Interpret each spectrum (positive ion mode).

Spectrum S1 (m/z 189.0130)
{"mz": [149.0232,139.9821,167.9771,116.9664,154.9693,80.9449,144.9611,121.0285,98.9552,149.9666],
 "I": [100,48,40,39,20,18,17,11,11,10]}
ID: Reads as inorganic or metal-containing ion. Estimated probability 0.80. tR 4.8 min.

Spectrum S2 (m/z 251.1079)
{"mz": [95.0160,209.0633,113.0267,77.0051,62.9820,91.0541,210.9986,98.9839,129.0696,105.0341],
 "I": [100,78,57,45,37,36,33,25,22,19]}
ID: Mass differences fit C3H6 to 209.0633. Low-mass fragments fit 129.0696 C10H9+, 91.0541 C7H7+. tR 5.9 min.

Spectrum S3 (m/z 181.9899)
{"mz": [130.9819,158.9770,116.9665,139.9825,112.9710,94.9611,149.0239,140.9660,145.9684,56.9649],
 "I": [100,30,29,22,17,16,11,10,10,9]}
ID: Reads as inorganic or metal-containing ion. Estimated probability 0.80. tR 4.5 min.

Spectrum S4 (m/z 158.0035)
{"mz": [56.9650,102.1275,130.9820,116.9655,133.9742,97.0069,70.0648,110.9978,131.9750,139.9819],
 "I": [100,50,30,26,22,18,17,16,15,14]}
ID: Reads as inorganic or metal-containing ion. Estimated probability 0.80. tR 6.0 min.

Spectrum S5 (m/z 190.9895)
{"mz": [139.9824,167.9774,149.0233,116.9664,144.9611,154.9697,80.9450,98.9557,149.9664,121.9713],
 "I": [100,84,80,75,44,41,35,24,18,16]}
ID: Reads as inorganic or metal-containing ion. Estimated probability 0.80. tR 4.5 min.

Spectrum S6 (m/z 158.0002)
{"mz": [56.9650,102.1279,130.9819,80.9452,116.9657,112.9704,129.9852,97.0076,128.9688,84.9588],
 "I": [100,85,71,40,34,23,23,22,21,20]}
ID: Reads as inorganic or metal-containing ion. Estimated probability 0.65. tR 5.2 min.

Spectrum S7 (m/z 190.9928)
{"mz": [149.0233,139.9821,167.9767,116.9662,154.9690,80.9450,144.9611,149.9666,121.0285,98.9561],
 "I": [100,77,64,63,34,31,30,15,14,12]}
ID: Reads as inorganic or metal-containing ion. Estimated probability 0.80. tR 4.7 min.

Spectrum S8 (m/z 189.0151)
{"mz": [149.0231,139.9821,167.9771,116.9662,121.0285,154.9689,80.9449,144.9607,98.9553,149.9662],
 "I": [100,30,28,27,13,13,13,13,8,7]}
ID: Reads as inorganic or metal-containing ion. Estimated probability 0.80. tR 5.0 min.

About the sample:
Organism or sample type: Taonia atomaria
MS platform: LCMS-qTOF
Study design: Surface metabolites of the brown alga Taonia atomaria were extracted by a brief methanol rinse and profiled by LC-MS as part of the COHESION project.
Preparation in this study: Algal surface extracted for 5 seconds with methanol; analysed by LC-qTOF mass spectrometry.
Sample: extract: methanol, 5 s surface rinse; material: algal surface extract
Dataset: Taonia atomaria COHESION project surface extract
Keywords: Seaweed, Surface, Brown algae, Surface metabolites
MassIVE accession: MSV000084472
